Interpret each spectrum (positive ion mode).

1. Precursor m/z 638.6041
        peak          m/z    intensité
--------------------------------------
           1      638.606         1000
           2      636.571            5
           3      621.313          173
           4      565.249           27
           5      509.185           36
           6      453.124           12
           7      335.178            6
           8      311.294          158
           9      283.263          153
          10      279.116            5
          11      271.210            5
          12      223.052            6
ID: Tentative composition C40H80NO4+. It comes off at 419 s.
Peak formulas, by exact mass: 638.606 C40H80NO4+ precursor | 311.294 C20H39O2+ | 283.263 C18H35O2+

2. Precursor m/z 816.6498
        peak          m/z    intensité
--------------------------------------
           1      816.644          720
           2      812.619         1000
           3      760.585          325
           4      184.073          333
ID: Tentative composition C46H91NO8P+. It comes off at 421 s.

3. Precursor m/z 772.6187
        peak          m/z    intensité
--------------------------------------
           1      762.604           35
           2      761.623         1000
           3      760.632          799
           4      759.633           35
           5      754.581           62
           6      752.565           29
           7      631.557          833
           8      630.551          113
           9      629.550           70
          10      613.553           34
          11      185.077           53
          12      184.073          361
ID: Composition C44H87NO7P+; not identified further. A better scan would help confirm this. It comes off at 425 s.

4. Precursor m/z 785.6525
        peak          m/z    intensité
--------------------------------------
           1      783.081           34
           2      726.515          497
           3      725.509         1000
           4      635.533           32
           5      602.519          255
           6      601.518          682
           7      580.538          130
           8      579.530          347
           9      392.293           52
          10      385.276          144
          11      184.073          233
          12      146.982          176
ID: Tentative composition C45H90N2O6P+. A better scan would help confirm this. It comes off at 426 s.

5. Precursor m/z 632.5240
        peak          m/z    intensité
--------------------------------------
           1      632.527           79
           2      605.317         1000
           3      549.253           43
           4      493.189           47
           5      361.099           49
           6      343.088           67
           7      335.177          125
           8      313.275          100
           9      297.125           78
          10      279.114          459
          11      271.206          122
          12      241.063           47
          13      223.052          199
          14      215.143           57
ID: Composition C39H70NO5+; not identified further. A better scan would help confirm this. It comes off at 432 s.

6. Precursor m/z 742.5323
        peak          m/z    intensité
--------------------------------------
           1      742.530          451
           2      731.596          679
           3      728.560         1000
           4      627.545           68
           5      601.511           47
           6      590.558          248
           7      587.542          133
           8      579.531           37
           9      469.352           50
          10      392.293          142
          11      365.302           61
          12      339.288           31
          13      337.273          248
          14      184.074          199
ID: Tentative composition C39H78NNaO8P+. A better scan would help confirm this. Much of the strong signal is not assigned to this ion. It comes off at 438 s.

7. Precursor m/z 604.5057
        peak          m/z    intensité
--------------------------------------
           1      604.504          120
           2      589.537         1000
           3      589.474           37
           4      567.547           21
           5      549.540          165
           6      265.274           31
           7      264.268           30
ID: Tentative composition C36H71KNO3+. Another ion of the same compound would help confirm this. Much of the strong signal is not assigned to this ion. It comes off at 445 s.

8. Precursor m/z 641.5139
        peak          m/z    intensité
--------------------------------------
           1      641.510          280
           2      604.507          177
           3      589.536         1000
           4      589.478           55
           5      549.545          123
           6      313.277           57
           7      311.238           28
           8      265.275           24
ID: Tentative composition C41H69O5+. Another ion of the same compound would help confirm this. Much of the strong signal is not assigned to this ion. It comes off at 445 s.

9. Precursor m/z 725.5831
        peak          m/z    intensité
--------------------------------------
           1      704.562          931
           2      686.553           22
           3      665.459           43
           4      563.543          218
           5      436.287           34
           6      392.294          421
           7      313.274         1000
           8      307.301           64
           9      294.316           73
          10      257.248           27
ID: Tentative composition C45H77N2O5+. Another ion of the same compound would help confirm this. It comes off at 452 s.
Peak formulas, by exact mass: 392.294 C27H38NO+ | 313.274 C19H37O3+ | 307.301 C21H39O+ | 294.316 C20H40N+

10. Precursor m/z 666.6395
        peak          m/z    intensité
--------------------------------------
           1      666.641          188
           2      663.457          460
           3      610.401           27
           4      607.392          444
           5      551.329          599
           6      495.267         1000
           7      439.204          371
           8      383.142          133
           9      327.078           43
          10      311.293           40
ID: Tentative composition C42H84NO4+. Much of the strong signal is not assigned to this ion. It comes off at 455 s.

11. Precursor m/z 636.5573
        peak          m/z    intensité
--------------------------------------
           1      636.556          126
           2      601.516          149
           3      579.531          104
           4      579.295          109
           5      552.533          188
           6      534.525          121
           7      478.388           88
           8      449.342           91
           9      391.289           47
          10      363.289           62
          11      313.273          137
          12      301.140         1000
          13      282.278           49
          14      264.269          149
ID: Tentative composition C39H74NO5+. Much of the strong signal is not assigned to this ion. It comes off at 467 s.

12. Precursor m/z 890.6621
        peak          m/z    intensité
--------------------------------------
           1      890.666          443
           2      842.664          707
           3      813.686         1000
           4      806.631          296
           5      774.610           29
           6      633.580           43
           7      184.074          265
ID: Tentative composition C52H93NO8P+. It comes off at 469 s.

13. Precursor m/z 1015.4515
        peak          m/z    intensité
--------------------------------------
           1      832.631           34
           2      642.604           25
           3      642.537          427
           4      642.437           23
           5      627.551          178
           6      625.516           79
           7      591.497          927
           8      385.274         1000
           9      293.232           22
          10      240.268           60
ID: Tentative composition C50H72NaO20+. It comes off at 471 s.

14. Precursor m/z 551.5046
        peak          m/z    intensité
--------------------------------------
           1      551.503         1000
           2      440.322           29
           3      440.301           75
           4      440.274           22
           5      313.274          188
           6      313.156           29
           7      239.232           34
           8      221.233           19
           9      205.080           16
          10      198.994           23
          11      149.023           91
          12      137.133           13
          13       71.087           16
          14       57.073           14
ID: Tentative composition C35H67O4+. Another ion of the same compound would help confirm this. It comes off at 473 s.

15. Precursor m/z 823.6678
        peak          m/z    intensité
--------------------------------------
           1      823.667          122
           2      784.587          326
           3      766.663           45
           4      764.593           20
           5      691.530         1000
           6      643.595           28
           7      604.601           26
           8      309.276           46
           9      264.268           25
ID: Likely the lipid SM 41:1;O2 (C46H93N2O6P, [M+Na]+). A better scan would help confirm this. It comes off at 474 s.

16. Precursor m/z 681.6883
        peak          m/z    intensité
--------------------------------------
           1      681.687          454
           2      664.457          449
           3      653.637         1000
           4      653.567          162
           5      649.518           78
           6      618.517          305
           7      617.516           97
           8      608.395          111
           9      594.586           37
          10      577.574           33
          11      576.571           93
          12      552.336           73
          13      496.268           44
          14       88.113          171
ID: Likely inorganic or metal-containing ion. A better scan would help confirm this. It comes off at 477 s.

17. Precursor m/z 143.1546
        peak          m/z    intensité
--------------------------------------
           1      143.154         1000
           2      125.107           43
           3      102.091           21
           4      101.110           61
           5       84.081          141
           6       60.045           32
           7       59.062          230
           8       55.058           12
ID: Tentative composition C8H19N2+. Another ion of the same compound would help confirm this. It comes off at 493 s.

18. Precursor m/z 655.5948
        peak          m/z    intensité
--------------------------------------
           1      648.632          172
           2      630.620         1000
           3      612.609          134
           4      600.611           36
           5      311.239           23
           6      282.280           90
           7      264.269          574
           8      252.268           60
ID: Likely inorganic or metal-containing ion. It comes off at 505 s.

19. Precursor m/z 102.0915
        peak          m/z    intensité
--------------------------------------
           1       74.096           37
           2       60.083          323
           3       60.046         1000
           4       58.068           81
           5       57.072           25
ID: Tentative composition C5H12NO+. It comes off at 506 s.

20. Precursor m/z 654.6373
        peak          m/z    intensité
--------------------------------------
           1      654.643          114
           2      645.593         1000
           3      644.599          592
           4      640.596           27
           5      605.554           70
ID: Composition C41H84NO4+; not identified further. Much of the strong signal is not assigned to this ion. It comes off at 507 s.

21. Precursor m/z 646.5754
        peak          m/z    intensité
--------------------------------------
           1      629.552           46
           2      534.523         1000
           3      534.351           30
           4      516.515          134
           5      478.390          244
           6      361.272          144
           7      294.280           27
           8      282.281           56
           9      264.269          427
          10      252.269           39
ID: Tentative formulas, best first: C41H76NO4+ (score 0.86, explains 90%). Top candidate: [M+NH4]+ of C41H72O4. Under C41H76NO4+: fragment formulas: 629.552 C41H73O4+, 534.523 C35H68NO2+, 516.515 C35H66NO+, 478.390 C29H52NO4+, 361.272 C23H37O3+, 282.281 C18H36NO+, 264.269 C18H34N+. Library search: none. It comes off at 510 s.

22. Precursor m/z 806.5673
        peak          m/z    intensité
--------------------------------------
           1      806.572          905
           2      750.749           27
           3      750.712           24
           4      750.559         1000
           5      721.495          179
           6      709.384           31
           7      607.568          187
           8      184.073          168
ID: Tentative composition C46H81NO8P+. It comes off at 533 s.
Peak formulas, by exact mass: 806.572 C46H81NO8P+ precursor | 721.495 C45H70O5P+ | 607.568 C39H75O4+ | 184.073 C5H15NO4P+

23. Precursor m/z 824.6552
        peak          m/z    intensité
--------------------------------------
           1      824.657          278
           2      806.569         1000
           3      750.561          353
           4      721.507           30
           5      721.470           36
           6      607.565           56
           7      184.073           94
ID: Tentative composition C48H91NO7P+. Much of the strong signal is not assigned to this ion. It comes off at 534 s.

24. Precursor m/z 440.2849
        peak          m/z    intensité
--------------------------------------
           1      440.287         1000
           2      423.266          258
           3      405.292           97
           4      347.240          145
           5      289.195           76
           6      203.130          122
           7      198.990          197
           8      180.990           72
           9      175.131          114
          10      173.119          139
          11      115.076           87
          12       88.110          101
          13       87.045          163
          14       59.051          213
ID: By mass alone: 115.076 C6H11O2+, 87.045 C4H7O2+. No confident formula. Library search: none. It comes off at 534 s.

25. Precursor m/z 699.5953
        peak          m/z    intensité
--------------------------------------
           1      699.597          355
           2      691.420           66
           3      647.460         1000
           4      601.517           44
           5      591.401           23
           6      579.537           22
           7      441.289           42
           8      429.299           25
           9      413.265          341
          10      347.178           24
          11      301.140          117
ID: Likely inorganic or metal-containing ion. A better scan would help confirm this. It comes off at 540 s.

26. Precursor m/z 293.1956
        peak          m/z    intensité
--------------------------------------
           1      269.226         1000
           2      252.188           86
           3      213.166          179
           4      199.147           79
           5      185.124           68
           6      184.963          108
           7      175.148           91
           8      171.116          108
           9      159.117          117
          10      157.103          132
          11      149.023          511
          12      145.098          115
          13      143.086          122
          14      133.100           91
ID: No confident formula. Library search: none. It comes off at 542 s.

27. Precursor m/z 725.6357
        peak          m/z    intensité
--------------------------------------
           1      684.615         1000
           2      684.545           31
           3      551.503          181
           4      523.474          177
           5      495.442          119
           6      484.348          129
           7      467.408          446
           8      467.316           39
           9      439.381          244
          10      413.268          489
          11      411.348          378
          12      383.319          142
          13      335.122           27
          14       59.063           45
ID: Tentative composition C43H85N2O6+. Another ion of the same compound would help confirm this. It comes off at 546 s.
Peak formulas, by exact mass: 684.615 C41H82NO6+ | 551.503 C35H67O4+ | 523.474 C33H63O4+ | 495.442 C31H59O4+ | 467.408 C29H55O4+ | 439.381 C27H51O4+ | 411.348 C25H47O4+

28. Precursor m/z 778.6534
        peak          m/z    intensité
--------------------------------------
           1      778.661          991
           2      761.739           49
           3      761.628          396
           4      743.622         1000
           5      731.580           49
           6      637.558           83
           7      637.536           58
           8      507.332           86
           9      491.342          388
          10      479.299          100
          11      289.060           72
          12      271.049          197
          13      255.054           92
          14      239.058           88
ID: Tentative composition C47H88NO7+. The call may need more than this one scan. It comes off at 560 s.
Peak formulas, by exact mass: 778.661 C47H88NO7+ precursor | 761.628 C47H85O7+ | 743.622 C47H83O6+ | 637.536 C39H73O6+

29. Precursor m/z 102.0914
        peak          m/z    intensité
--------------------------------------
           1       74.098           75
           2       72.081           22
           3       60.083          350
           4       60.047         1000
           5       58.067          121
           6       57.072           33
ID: Tentative composition C5H12NO+. It comes off at 565 s.

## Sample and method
Run type: pooled QC
Method: QTOF positive mode
Title: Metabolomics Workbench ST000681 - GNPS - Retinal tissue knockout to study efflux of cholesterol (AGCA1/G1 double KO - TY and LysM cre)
